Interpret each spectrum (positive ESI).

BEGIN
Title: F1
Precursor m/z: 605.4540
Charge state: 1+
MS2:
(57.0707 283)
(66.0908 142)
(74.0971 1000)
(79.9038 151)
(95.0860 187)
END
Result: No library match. No formula scored well. By mass alone: 95.0860 C7H11+, 74.0971 C4H12N+. tR 1302 s.

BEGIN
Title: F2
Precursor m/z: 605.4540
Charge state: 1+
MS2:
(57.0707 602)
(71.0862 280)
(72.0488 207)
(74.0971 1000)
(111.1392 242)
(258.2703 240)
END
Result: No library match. No formula scored well. By mass alone: 74.0971 C4H12N+, 71.0862 C5H11+. tR 1297 s.

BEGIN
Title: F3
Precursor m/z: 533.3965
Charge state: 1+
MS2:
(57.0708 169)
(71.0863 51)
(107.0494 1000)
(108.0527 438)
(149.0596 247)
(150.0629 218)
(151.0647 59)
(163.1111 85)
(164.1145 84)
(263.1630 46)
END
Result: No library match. No formula scored well. By mass alone: 107.0494 C7H7O+, 71.0863 C5H11+. tR 1305 s.

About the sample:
Organism or sample type: Homo sapiens
MS platform: Q Exactive Plus
Material: blood plasma
Extract: MTBE/methanol
Study: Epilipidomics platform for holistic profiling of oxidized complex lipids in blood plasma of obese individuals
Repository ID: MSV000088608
